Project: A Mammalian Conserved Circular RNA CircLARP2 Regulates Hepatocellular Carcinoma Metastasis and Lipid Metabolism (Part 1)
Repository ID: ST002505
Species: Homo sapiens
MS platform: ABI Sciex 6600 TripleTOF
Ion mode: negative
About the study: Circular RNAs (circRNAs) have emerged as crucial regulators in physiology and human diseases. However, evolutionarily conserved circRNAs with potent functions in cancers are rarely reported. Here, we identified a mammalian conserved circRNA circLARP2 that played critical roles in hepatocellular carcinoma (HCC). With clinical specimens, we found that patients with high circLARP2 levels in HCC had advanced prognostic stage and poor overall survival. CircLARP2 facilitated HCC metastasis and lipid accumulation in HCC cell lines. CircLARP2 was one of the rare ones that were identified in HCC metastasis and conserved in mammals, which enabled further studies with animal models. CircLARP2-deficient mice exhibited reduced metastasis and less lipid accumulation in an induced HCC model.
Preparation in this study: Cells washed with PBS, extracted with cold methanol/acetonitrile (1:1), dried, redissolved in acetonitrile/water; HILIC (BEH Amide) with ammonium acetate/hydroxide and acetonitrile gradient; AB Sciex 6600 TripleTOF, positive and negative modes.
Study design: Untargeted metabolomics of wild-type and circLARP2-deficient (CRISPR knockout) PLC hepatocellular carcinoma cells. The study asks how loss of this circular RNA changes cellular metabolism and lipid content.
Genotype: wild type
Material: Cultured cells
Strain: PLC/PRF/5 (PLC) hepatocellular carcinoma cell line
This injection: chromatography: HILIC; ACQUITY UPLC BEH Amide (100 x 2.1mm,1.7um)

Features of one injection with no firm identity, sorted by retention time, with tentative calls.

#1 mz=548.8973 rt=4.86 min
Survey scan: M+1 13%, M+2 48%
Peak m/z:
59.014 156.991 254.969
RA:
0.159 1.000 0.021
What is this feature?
Likely salt cluster ion: C6H8O14F6P2Na3-.

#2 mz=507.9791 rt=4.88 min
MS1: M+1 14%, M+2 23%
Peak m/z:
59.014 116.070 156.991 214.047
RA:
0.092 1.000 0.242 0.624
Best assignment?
Ranked ion formulas (unconfirmed): C15H11NO17P-, score 0.10. By mass alone: 116.070 C5H10NO2-, 59.014 C2H3O2-.

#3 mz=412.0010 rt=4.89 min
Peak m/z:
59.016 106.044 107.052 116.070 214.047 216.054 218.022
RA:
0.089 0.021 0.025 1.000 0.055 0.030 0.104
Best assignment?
Ranked ion formulas (unconfirmed): C12H14NO11S2-, score 0.22. By mass alone: 116.070 C5H10NO2-.

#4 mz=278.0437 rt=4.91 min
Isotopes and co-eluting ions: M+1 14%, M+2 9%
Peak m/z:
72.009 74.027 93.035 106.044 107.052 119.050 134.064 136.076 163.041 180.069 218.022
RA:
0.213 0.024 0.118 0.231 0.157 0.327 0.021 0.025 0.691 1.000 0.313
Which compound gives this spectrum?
Mass differences fit C2H4O2 to 218.022. By mass alone: 72.009 C2H2NO2-.

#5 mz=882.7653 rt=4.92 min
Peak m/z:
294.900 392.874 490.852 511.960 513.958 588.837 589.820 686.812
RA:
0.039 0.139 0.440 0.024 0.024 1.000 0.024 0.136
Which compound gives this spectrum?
Likely salt cluster ion: C12H12O24ClNa10K2-.

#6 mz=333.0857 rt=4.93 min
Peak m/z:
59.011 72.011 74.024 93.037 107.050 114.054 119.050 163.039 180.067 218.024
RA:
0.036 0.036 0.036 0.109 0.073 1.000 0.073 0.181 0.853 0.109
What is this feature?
Ranked ion formulas (unconfirmed): C14H13N4O6-, score 0.09.

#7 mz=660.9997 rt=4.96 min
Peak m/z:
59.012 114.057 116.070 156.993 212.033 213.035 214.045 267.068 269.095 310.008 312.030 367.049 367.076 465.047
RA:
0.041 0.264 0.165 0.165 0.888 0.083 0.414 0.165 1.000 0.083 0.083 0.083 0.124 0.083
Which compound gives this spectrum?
By mass alone: 116.070 C5H10NO2-, 114.057 C5H8NO2-.

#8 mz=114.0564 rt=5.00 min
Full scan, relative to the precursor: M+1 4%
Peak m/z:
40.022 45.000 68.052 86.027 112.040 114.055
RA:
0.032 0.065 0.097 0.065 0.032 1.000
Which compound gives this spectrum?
Composition C5H8NO2-; not identified further. A better scan would help confirm this.

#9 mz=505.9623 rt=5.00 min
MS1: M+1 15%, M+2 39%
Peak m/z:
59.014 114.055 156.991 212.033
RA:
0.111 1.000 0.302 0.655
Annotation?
Ranked ion formulas (unconfirmed): C13H13ClNO16S-, score 0.09. By mass alone: 59.014 C2H3O2-.

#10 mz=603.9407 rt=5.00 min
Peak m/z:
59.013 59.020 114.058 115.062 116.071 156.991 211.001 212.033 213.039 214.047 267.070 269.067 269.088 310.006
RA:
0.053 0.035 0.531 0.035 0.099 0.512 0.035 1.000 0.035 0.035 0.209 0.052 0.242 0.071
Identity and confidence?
By mass alone: 116.071 C5H10NO2-, 59.013 C2H3O2-.

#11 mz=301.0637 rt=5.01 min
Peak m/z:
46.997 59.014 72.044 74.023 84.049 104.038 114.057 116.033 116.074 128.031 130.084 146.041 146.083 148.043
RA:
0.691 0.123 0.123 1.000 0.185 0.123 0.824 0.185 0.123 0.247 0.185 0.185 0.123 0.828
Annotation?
By mass alone: 114.057 C5H8NO2-, 72.044 C3H6NO-, 59.014 C2H3O2-.

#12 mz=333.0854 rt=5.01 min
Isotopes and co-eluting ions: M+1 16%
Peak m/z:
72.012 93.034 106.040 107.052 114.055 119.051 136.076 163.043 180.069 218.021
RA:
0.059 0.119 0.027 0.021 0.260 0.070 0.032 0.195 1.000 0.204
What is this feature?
Ranked ion formulas (unconfirmed): C12H18N2O7P-, score 0.43.

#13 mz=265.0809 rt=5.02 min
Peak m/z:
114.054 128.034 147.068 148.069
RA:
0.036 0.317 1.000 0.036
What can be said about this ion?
Ranked ion formulas (unconfirmed): C10H12F3N2O3-, score 0.14; C12H13N2O5-, score 0.10.

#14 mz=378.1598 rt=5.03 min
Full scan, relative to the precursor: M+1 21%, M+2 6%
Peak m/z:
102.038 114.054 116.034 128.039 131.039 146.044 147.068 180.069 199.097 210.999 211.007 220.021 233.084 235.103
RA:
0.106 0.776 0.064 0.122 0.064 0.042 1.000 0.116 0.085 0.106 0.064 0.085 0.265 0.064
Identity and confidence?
By mass alone: 116.034 C4H6NO3-.

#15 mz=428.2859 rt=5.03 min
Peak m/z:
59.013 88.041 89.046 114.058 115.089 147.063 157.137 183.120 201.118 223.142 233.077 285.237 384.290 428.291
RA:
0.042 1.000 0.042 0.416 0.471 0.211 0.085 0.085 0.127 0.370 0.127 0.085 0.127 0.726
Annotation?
By mass alone: 115.089 C5H11N2O-, 88.041 C3H6NO2-.

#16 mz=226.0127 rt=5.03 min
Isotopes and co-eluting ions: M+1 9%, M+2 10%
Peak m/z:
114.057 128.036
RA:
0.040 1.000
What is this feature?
Ranked ion formulas (unconfirmed): C5H9NO7P-, score 0.78. Top candidate: [M-H]- of C5H10NO7P. Under C5H9NO7P-: assigned ions: 128.036 C5H6NO3-, 114.057 C5H8NO2-. Mass differences fit H3PO4 to 128.036.

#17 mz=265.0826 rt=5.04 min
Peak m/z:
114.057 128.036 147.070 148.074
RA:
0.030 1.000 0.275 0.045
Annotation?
Ranked ion formulas (unconfirmed): C12H13N2O5-, score 0.85. Top candidate: [M-H]- of C12H14N2O5.

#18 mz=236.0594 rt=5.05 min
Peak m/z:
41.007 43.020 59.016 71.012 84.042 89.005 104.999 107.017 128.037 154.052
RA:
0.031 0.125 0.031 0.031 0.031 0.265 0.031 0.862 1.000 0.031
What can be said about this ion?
Mass differences fit C5H7NO3 to 107.017. By mass alone: 43.020 C2H3O-.

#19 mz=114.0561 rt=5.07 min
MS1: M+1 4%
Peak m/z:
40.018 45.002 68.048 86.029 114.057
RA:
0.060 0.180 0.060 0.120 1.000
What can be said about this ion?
Tentative composition C5H8NO2-.

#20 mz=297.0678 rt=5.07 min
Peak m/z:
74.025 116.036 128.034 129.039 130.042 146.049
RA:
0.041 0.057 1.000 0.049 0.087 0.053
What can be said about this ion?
Ranked ion formulas (unconfirmed): C11H13N4O4S-, score 0.21.

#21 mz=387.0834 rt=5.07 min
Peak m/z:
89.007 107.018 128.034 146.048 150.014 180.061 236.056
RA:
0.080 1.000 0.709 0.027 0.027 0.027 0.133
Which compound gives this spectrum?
Ranked ion formulas (unconfirmed): C19H19N2O3S2-, score 0.17.

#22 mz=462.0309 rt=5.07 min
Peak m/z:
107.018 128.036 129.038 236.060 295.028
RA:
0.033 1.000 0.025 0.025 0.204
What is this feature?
Ranked ion formulas (unconfirmed): C15H16N3O10S2-, score 0.10.

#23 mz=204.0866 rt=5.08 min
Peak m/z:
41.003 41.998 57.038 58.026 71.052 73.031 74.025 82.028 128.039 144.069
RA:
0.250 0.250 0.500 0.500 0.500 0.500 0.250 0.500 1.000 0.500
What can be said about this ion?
Tentative composition C8H14NO5-. A better scan would help confirm this. Much of the strong signal is not assigned to this ion.

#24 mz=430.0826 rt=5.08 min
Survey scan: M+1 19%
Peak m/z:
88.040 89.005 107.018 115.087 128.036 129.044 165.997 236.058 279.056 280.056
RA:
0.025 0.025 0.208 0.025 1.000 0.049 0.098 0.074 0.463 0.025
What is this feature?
Unassigned.

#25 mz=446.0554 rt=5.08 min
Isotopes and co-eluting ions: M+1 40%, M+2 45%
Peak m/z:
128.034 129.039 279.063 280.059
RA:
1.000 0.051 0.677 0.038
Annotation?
No confident match or formula.

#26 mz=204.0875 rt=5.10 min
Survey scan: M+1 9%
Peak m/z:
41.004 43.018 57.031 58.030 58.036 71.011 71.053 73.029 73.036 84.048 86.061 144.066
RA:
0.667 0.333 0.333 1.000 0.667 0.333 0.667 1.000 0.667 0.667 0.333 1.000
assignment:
[C2HO-] [C2H3O-] - [C2H4NO-] - - - [C3H5O2-] - - [C4H8NO-] [C6H10NO3- loss of C2H4O2]
Annotation?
Tentative composition C8H14NO5-.

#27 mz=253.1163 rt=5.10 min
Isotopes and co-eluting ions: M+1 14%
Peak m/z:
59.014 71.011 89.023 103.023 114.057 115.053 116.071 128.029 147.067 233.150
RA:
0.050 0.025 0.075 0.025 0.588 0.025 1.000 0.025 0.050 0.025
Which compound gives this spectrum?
By mass alone: 116.071 C5H10NO2-, 114.057 C5H8NO2-, 89.023 C3H5O3-.

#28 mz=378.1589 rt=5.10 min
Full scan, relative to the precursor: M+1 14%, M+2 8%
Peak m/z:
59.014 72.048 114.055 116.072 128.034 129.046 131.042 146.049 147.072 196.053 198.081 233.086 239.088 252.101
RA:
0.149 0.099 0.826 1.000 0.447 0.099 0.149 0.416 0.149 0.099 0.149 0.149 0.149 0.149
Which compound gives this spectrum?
By mass alone: 116.072 C5H10NO2-, 59.014 C2H3O2-.

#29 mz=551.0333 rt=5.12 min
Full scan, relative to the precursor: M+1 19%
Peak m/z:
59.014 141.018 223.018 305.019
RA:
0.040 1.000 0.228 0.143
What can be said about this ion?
Likely salt cluster ion: C14H21O14Na6-.
